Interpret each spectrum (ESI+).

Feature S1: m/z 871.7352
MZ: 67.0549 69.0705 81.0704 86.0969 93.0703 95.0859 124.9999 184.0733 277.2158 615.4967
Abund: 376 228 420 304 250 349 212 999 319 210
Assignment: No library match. Formula: undetermined. By mass alone: 95.0859 C7H11+, 93.0703 C7H9+, 86.0969 C5H12N+, 81.0704 C6H9+, 69.0705 C5H9+, 67.0549 C5H7+. tR 4.1 min.

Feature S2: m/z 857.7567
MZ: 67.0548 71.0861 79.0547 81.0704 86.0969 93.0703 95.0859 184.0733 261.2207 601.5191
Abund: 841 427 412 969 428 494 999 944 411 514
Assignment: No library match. Formula: undetermined. By mass alone: 95.0859 C7H11+, 93.0703 C7H9+, 86.0969 C5H12N+, 81.0704 C6H9+, 79.0547 C6H7+, 71.0861 C5H11+, 67.0548 C5H7+. tR 4.5 min.

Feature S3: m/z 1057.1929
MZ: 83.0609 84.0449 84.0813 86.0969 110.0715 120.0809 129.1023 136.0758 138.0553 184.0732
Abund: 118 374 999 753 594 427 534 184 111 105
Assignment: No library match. Formula: undetermined. By mass alone: 138.0553 C7H8NO2+, 120.0809 C8H10N+, 110.0715 C5H8N3+, 86.0969 C5H12N+, 84.0813 C5H10N+, 84.0449 C4H6NO+, 83.0609 C4H7N2+. tR 5.9 min.

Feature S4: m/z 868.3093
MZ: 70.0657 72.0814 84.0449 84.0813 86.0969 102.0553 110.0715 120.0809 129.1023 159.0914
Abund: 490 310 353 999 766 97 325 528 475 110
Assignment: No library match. Formula: undetermined. By mass alone: 159.0914 C10H11N2+, 120.0809 C8H10N+, 110.0715 C5H8N3+, 86.0969 C5H12N+, 84.0813 C5H10N+, 84.0449 C4H6NO+, 72.0814 C4H10N+, 70.0657 C4H8N+. tR 5.9 min.

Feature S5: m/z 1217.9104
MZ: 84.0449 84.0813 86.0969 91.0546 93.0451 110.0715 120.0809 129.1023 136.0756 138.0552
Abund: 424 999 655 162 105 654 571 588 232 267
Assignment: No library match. Formula: undetermined. By mass alone: 120.0809 C8H10N+, 110.0715 C5H8N3+, 93.0451 C5H5N2+, 91.0546 C7H7+, 86.0969 C5H12N+, 84.0813 C5H10N+, 84.0449 C4H6NO+. tR 6.0 min.

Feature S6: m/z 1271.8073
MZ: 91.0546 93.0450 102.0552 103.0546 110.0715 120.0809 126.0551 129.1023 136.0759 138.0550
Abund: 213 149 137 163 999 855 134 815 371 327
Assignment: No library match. Formula: undetermined. By mass alone: 120.0809 C8H10N+, 110.0715 C5H8N3+, 103.0546 C8H7+, 102.0552 C4H8NO2+, 93.0450 C5H5N2+, 91.0546 C7H7+. tR 6.0 min.

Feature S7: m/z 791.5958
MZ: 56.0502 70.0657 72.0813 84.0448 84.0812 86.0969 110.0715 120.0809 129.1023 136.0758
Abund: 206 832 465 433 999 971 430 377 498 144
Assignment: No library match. Formula: undetermined. By mass alone: 120.0809 C8H10N+, 110.0715 C5H8N3+, 86.0969 C5H12N+, 84.0812 C5H10N+, 84.0448 C4H6NO+, 72.0813 C4H10N+, 70.0657 C4H8N+, 56.0502 C3H6N+. tR 6.0 min.

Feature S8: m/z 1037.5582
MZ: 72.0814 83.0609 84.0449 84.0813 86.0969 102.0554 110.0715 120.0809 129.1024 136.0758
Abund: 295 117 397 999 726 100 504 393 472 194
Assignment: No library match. Formula: undetermined. By mass alone: 120.0809 C8H10N+, 110.0715 C5H8N3+, 102.0554 C4H8NO2+, 86.0969 C5H12N+, 84.0813 C5H10N+, 84.0449 C4H6NO+, 83.0609 C4H7N2+, 72.0814 C4H10N+. tR 6.0 min.

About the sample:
MS platform: Q Exactive
Sample: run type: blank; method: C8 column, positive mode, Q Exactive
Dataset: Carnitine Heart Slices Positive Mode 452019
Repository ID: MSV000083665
